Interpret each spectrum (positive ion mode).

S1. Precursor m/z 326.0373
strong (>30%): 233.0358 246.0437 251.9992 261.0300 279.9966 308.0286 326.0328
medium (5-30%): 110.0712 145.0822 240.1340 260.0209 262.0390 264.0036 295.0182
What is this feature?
Likely Urothion, CSc1c(C(O)CO)sc2nc3nc(N)[nH]c(=O)c3nc12 (C11H11N5O3S2, [M+H]+). Observed at 111 s.

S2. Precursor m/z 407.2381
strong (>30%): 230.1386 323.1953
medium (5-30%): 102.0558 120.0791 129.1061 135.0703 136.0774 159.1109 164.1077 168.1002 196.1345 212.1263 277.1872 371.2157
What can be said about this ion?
Tentative composition C18H35N2O8+. A better scan would help confirm this. Observed at 112 s.

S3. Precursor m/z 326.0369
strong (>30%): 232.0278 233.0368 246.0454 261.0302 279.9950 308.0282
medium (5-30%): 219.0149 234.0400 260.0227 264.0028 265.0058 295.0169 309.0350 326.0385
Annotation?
Likely Urothion, CSc1c(C(O)CO)sc2nc3nc(N)[nH]c(=O)c3nc12 (C11H11N5O3S2, [M+H]+). Observed at 115 s.
Chance of each structure for C11H11N5O3S2 [M+H]+: 76% Urothion, CSc1c(C(O)CO)sc2nc3nc(N)[nH]c(=O)c3nc12; 24% not listed
Annotated peaks: 326.0385 C11H12N5O3S2+ (precursor); 309.0350 C11H11N5O2S2+•; 295.0169 C10H9N5O2S2+•; 279.9950 C9H6N5O2S2+ loss of C2H6O; 261.0302 C10H7N5O2S+•; 260.0227 C10H6N5O2S+ loss of CH6OS; 232.0278 C9H6N5OS+ loss of C2H6O2S

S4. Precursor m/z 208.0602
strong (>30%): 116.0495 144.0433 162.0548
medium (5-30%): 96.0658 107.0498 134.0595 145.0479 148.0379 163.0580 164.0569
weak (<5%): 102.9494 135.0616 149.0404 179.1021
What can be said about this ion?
Tentative composition C10H10NO4+. A better scan would help confirm this. Observed at 118 s.
Annotated peaks: 162.0548 C9H8NO2+ loss of CH2O2; 148.0379 C8H6NO2+ loss of C2H4O2; 144.0433 C9H6NO+ loss of CH2O2 + H2O; 134.0595 C8H8NO+ loss of C2H2O3; 116.0495 C8H6N+ loss of C2H4O4; 107.0498 C7H7O+

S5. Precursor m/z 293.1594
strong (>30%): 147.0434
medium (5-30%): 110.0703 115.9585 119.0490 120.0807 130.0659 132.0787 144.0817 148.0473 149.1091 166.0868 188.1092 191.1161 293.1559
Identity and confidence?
Tentative composition C14H21N4O3+. A better scan would help confirm this. Observed at 121 s.
Chance of each structure for C14H20N4O3 [M+H]+: 15% N=C(N)NCC(O)CCNC(=O)C=Cc1ccc(O)cc1; 85% not listed
Annotated peaks: 147.0434 C9H7O2+; 120.0807 C8H10N+; 119.0490 C8H7O+; 110.0703 C5H8N3+

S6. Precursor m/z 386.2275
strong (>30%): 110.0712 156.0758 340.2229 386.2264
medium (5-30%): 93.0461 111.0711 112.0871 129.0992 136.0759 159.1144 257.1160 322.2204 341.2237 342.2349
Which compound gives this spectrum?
Ranked ion formulas (unconfirmed): C18H32N3O6+ (56% of fragment height). The first would be C18H31N3O6 as [M+H]+. Under C18H32N3O6+: peaks explained: 340.2229 C17H30N3O4+, 257.1160 C16H17O3+, 156.0758 C6H10N3O2+, 136.0759 C8H10NO+, 112.0871 C5H10N3+, 110.0712 C5H8N3+. Observed at 123 s.

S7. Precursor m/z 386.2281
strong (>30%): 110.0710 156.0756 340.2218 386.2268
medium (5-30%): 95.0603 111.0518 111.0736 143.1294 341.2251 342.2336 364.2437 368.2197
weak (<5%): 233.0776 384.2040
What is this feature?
Ranked ion formulas (unconfirmed): C18H32N3O6+ (55% of fragment height). The first would be C18H31N3O6 as [M+H]+. Under C18H32N3O6+: peaks explained: 340.2218 C17H30N3O4+, 156.0756 C6H10N3O2+, 110.0710 C5H8N3+, 95.0603 C5H7N2+. Precursor loses CH2O2 to 340.2218. Observed at 125 s.

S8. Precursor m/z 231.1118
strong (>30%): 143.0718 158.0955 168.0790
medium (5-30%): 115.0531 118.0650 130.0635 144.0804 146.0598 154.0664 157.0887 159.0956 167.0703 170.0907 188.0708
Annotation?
[M+H]+ of C13H14N2O2; best candidate, uncertain: Tetrahydroharman-3-carboxylic acid, CC1NC(C(=O)O)Cc2c1[nH]c1ccccc21. Class: Harmala alkaloids. Observed at 125 s.
Chance of each structure for C13H14N2O2 [M+H]+: 68% Tetrahydroharman-3-carboxylic acid, CC1NC(C(=O)O)Cc2c1[nH]c1ccccc21; 4% CC1c2c([nH]c3ccccc23)CNC1C(=O)O; 28% not listed
Annotated peaks: 188.0708 C11H10NO2+ loss of C2H5N; 158.0955 C11H12N+ loss of C2H3NO2; 157.0887 C11H11N+•; 146.0598 C9H8NO+ loss of C4H7NO; 144.0804 C10H10N+ loss of C3H5NO2; 143.0718 C10H9N+•; 118.0650 C8H8N+; 115.0531 C9H7+

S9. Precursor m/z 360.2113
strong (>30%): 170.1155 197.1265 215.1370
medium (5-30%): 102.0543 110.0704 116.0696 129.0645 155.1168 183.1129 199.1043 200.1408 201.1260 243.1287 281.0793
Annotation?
The ion is C16H30N3O6+. A better scan would help confirm this. Observed at 132 s.

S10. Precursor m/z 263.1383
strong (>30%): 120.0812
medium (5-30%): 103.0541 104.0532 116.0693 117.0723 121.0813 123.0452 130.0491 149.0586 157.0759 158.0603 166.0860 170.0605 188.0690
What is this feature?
Tentative composition C14H19N2O3+. Observed at 133 s.
Annotated peaks: 188.0690 C11H10NO2+ loss of C3H9NO; 170.0605 C11H8NO+ loss of C3H11NO2; 166.0860 C9H12NO2+ loss of C5H7NO; 158.0603 C10H8NO+; 157.0759 C10H9N2+; 149.0586 C9H9O2+; 130.0491 C5H8NO3+; 120.0812 C8H10N+; 116.0693 C5H10NO2+; 103.0541 C8H7+

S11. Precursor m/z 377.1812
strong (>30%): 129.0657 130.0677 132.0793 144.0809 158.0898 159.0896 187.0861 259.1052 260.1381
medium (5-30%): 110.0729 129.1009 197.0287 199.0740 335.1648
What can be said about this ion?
Tentative composition C18H25N4O5+. Observed at 134 s.

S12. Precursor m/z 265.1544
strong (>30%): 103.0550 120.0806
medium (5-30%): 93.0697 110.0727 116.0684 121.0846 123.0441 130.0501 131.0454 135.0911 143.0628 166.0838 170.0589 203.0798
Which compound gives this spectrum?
Tentative composition C14H21N2O3+. Class: Carboxylic acids and derivatives. Observed at 135 s.
Annotated peaks: 203.0798 C11H11N2O2+ loss of C3H10O; 170.0589 C11H8NO+ loss of C3H13NO2; 135.0911 C8H11N2+; 131.0454 C4H7N2O3+; 130.0501 C5H8NO3+; 123.0441 C7H7O2+; 120.0806 C8H10N+; 93.0697 C7H9+

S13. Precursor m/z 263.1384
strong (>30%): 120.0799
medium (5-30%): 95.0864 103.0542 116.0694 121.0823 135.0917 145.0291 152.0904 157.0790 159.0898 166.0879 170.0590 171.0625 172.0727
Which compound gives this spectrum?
C14H19N2O3+; most likely C14H18N2O3 as [M+H]+. No structure assigned. Class: Carboxylic acids and derivatives. Observed at 144 s.
Annotated peaks: 170.0590 C11H8NO+ loss of C3H11NO2; 135.0917 C8H11N2+; 120.0799 C8H10N+; 116.0694 C5H10NO2+; 103.0542 C8H7+

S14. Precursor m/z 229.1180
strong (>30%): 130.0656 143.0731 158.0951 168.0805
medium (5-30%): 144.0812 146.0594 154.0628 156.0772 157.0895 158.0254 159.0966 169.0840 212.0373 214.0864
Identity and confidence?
Small ions: 158.0951 C11H12N+. Observed at 148 s.

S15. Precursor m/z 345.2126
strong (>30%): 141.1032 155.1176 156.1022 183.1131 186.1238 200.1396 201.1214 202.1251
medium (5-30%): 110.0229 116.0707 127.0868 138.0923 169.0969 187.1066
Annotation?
C15H29N4O5+; most likely C15H28N4O5 as [M+H]+. No structure assigned. Observed at 148 s.
Annotated peaks: 200.1396 C9H18N3O2+; 187.1066 C8H15N2O3+; 186.1238 C8H16N3O2+; 183.1131 C9H15N2O2+; 169.0969 C8H13N2O2+; 156.1022 C8H14NO2+; 155.1176 C8H15N2O+; 127.0868 C6H11N2O+; 116.0707 C5H10NO2+; 110.0229 C5H4NO2+

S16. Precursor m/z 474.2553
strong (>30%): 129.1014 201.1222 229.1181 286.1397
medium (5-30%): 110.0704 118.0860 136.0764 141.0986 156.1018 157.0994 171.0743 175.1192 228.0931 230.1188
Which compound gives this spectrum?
Tentative composition C20H36N5O8+. Observed at 159 s.
Annotated peaks: 286.1397 C12H20N3O5+; 229.1181 C10H17N2O4+; 201.1222 C9H17N2O3+; 175.1192 C6H15N4O2+; 171.0743 C5H9N5O2+•; 156.1018 C8H14NO2+; 129.1014 C6H13N2O+; 118.0860 C5H12NO2+; 110.0704 C5H8N3+

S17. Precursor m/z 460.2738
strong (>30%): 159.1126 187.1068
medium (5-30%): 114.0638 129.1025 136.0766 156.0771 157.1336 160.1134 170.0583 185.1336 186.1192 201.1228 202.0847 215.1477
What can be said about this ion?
Small ions: 157.1336 C8H17N2O+, 129.1025 C6H13N2O+. Observed at 161 s.

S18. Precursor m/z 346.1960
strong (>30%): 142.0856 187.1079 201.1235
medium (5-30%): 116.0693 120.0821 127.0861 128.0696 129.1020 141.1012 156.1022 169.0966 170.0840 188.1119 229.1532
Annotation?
Tentative composition C15H28N3O6+. A better scan would help confirm this. Observed at 162 s.
Chance of each structure for C15H27N3O6 [M+H]+: 10% Val-Asp-Ile, CCC(C)C(NC(=O)C(CC(=O)O)NC(=O)C(N)C(C)C)C(=O)O; 4% Asp-Val-Leu, CC(C)CC(NC(=O)C(NC(=O)C(N)CC(=O)O)C(C)C)C(=O)O; 3% Leu-Asp-Val, CC(C)CC(N)C(=O)NC(CC(=O)O)C(=O)NC(C(=O)O)C(C)C; 83% not listed
Annotated peaks: 229.1532 C11H21N2O3+; 201.1235 C9H17N2O3+; 187.1079 C8H15N2O3+; 170.0840 C11H10N2+•; 169.0966 C8H13N2O2+; 156.1022 C8H14NO2+; 142.0856 C7H12NO2+; 141.1012 C7H13N2O+; 129.1020 C6H13N2O+; 128.0696 C6H10NO2+; 127.0861 C6H11N2O+; 116.0693 C5H10NO2+

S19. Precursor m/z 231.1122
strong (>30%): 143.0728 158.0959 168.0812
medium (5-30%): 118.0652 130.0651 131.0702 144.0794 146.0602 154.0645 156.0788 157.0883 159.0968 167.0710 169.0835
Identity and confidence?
Likely Tetrahydroharman-3-carboxylic acid, CC1NC(C(=O)O)Cc2c1[nH]c1ccccc21 (C13H14N2O2, [M+H]+). Class: Harmala alkaloids. Observed at 164 s.
Chance of each structure for C13H14N2O2 [M+H]+: 72% Tetrahydroharman-3-carboxylic acid, CC1NC(C(=O)O)Cc2c1[nH]c1ccccc21; 4% CC1c2c([nH]c3ccccc23)CNC1C(=O)O; 24% not listed
Annotated peaks: 168.0812 C12H10N+ loss of CH5NO2; 158.0959 C11H12N+ loss of C2H3NO2; 157.0883 C11H11N+•; 154.0645 C11H8N+ loss of C2H7NO2; 146.0602 C9H8NO+ loss of C4H7NO; 144.0794 C10H10N+ loss of C3H5NO2; 143.0728 C10H9N+•; 130.0651 C9H8N+ indolylmethyl (quinolinium); 118.0652 C8H8N+

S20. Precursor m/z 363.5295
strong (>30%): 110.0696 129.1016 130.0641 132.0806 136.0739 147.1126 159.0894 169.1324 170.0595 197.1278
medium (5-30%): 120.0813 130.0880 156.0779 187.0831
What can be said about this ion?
Small ions: 147.1126 C6H15N2O2+, 132.0806 C9H10N+, 130.0641 C9H8N+. Observed at 165 s.

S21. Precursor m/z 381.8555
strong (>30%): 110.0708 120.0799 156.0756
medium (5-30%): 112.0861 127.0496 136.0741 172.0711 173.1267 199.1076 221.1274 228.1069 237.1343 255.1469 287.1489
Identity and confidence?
Small ions: 156.0756 C6H10N3O2+, 127.0496 C5H7N2O2+, 120.0799 C8H10N+, 112.0861 C5H10N3+, 110.0708 C5H8N3+. Observed at 167 s.

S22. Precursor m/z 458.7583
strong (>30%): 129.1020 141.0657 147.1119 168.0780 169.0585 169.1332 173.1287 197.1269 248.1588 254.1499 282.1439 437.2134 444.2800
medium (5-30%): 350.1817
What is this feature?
Small ions: 169.1332 C9H17N2O+, 147.1119 C6H15N2O2+, 141.0657 C6H9N2O2+, 129.1020 C6H13N2O+. Observed at 167 s.

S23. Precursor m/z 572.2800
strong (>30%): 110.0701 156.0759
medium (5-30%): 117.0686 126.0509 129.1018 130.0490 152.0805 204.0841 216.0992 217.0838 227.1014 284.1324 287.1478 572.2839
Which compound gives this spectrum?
Small ions: 156.0759 C6H10N3O2+, 152.0805 C7H10N3O+, 130.0490 C5H8NO3+, 129.1018 C6H13N2O+, 110.0701 C5H8N3+. Observed at 169 s.

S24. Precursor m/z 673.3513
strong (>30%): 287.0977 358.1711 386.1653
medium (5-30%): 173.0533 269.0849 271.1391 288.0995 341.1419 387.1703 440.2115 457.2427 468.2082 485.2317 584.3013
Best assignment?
Tentative composition C28H49N8O11+. Observed at 169 s.
Chance of each structure for C28H48N8O11 [M+H]+: 15% CC(NC(=O)C(NC(=O)C(NC(=O)C(NC(=O)C(CC(N)=O)NC(=O)CNC(=O)C(N)CC(=O)O)C(C)C)C(C)C)C(C)C)C(=O)O (in silico); 85% not listed
Annotated peaks: 584.3013 C25H42N7O9+ loss of C3H7NO2; 468.2082 C20H30N5O8+; 269.0849 C9H17O9+

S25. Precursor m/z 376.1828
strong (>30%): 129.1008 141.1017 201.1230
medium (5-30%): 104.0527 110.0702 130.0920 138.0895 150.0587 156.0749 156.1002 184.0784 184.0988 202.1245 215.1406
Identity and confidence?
Small ions: 110.0702 C5H8N3+. Observed at 169 s.

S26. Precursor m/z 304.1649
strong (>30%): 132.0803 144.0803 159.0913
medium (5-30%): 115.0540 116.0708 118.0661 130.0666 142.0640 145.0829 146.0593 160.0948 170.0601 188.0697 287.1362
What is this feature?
Likely tryptophylvaline, CC(C)C(NC(=O)C(N)Cc1c[nH]c2ccccc12)C(=O)O or a close isomer (C16H21N3O3, [M+H]+). Observed at 172 s.
Chance of each structure for C16H21N3O3 [M+H]+: 70% tryptophylvaline, CC(C)C(NC(=O)C(N)Cc1c[nH]c2ccccc12)C(=O)O; 30% not listed
Annotated peaks: 188.0697 C11H10NO2+; 170.0601 C11H8NO+; 159.0913 C10H11N2+; 146.0593 C9H8NO+; 144.0803 C10H10N+; 142.0640 C10H8N+; 132.0803 C9H10N+; 116.0708 C5H10NO2+; 115.0540 C9H7+

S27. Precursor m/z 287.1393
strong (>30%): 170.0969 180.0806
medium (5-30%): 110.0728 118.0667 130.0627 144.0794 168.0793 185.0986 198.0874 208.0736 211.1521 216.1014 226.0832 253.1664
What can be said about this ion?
C16H19N2O3+; most likely C16H18N2O3 as [M+H]+. No structure assigned. Observed at 172 s.

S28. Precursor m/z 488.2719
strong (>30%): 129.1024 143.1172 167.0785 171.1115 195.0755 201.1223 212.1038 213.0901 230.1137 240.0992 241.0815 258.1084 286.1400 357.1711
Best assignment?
C21H38N5O8+; most likely C21H37N5O8 as [M+H]+. No structure assigned. A better scan would help confirm this. Observed at 173 s.
Annotated peaks: 258.1084 C10H16N3O5+; 241.0815 C10H13N2O5+; 230.1137 C9H16N3O4+; 213.0901 C14H13O2+; 201.1223 C9H17N2O3+; 195.0755 C9H11N2O3+; 171.1115 C8H15N2O2+; 143.1172 C7H15N2O+; 129.1024 C6H13N2O+

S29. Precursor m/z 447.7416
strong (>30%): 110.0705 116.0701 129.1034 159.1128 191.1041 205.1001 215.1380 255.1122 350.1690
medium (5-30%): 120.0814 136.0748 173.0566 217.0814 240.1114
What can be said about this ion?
Small ions: 116.0701 C5H10NO2+, 110.0705 C5H8N3+. Observed at 174 s.

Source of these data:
The study covers: Homo sapiens, Rattus norvegicus
Instrument: maXis
Preparation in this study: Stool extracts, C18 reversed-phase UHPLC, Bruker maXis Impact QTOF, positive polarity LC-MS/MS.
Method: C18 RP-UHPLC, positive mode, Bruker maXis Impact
Material: stool
Study: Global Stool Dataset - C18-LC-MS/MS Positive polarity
Keywords: Stool
